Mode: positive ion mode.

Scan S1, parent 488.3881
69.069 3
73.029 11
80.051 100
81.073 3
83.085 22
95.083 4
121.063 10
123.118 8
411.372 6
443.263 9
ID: Tentative composition C34H50NO+. RT = 10.2 min.
Assigned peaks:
80.051 C5H6N+
83.085 C6H11+
123.118 C9H15+

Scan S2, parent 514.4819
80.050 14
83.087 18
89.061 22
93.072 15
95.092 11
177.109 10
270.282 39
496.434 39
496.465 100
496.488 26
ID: Tentative composition C31H64NO4+. RT = 10.2 min

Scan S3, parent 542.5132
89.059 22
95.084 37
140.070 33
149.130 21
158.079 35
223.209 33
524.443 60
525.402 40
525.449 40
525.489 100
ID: Tentative composition C33H68NO4+. RT = 10.2 min

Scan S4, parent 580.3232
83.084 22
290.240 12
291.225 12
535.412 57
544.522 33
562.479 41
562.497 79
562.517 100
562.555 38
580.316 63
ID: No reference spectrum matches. No confident formula. Small ions: 83.084 C6H11+. RT = 10.2 min

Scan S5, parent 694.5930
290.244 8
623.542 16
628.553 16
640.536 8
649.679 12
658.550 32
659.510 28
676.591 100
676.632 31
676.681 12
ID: Tentative composition C42H80NO6+. This scan alone may not settle the call. RT = 10.2 min.
Ranked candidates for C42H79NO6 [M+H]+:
24-(17-carboxyheptadecanoylamino)-18-oxotetracosanoic acid, O=C(O)CCCCCCCCCCCCCCCCC(=O)CCCCCCNC(=O)CCCCCCCCCCCCCCCCC(=O)O 0.10
none of these 0.90
Assigned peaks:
623.542 C42H71O3+
628.553 C37H74NO6+
676.591 C42H78NO5+

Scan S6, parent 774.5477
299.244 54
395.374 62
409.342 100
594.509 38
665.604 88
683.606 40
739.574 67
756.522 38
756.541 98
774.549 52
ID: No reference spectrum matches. No confident formula. Losses from the precursor: H2O to 756.541. RT = 10.2 min

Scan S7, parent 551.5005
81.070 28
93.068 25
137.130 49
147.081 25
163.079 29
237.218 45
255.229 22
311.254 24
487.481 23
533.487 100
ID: Tentative composition C35H67O4+. Another ion of the same compound would help confirm this. RT = 10.2 min

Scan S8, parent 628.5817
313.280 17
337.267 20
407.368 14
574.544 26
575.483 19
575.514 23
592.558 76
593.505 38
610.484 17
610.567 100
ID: Tentative composition C38H78NO5+. This scan alone may not settle the call. RT = 10.2 min

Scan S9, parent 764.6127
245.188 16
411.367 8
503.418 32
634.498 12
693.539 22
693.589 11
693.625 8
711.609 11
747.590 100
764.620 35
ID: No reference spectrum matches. No confident formula. Losses from the precursor: NH3 to 747.590. RT = 10.2 min

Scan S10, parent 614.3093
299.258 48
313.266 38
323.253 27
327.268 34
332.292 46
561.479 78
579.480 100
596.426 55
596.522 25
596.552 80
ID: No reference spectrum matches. No confident formula. RT = 10.3 min

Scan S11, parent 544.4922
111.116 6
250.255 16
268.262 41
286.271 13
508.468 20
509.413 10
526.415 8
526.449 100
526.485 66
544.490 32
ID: C32H66NO5+; most likely C32H65NO5 as [M+H]+. No structure assigned. RT = 10.3 min.
Assigned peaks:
111.116 C8H15+
250.255 C17H32N+
268.262 C17H34NO+
508.468 C32H62NO3+
526.485 C32H64NO4+
544.490 C32H66NO5+ precursor

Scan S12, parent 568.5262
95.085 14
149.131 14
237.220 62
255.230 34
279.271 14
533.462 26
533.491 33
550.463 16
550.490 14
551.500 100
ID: Tentative composition C35H70NO4+. This scan alone may not settle the call. RT = 10.3 min.
Ranked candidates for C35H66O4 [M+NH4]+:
8-[(Z)-nonadec-9-enoyl]oxyhexadecanoic acid, CCCCCCCCCC=CCCCCCCCC(=O)OC(CCCCCCCC)CCCCCCC(=O)O 0.04
8-[(Z)-heptadec-10-enoyl]oxyoctadecanoic acid, CCCCCCC=CCCCCCCCCC(=O)OC(CCCCCCCCCC)CCCCCCC(=O)O 0.04
2-[(Z)-pentadec-10-enoyl]oxyicosanoic acid, CCCCC=CCCCCCCCCC(=O)OC(CCCCCCCCCCCCCCCCCC)C(=O)O 0.03
2-[(Z)-heptadec-10-enoyl]oxyoctadecanoic acid, CCCCCCC=CCCCCCCCCC(=O)OC(CCCCCCCCCCCCCCCC)C(=O)O 0.03
5-[(Z)-heptadec-10-enoyl]oxyoctadecanoic acid, CCCCCCC=CCCCCCCCCC(=O)OC(CCCCCCCCCCCCC)CCCC(=O)O 0.03
none of these 0.83
Assigned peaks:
95.085 C7H11+
237.220 C16H29O+
255.230 C16H31O2+
533.491 C35H65O3+
551.500 C35H67O4+

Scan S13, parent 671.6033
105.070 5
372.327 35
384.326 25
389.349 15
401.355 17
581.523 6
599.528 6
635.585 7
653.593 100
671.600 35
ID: Tentative composition C40H80NO6+. What was isolated is the M+1 isotope of that ion. RT = 10.3 min

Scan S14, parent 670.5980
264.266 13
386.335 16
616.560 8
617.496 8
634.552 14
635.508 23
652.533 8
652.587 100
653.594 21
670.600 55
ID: C40H80NO6+; most likely C40H79NO6 as [M+H]+. No structure assigned. RT = 10.3 min.
Assigned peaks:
652.587 C40H78NO5+
670.600 C40H80NO6+ precursor

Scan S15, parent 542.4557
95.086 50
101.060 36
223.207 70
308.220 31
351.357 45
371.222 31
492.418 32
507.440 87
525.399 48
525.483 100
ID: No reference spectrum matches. No confident formula. Small ions: 95.086 C7H11+. RT = 10.3 min

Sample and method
Source given for the study: unidentified soil organisms
Acquired on: TripleTOF 5600
Sample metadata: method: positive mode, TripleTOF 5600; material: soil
Dataset: Nitrogen deposition soil samples
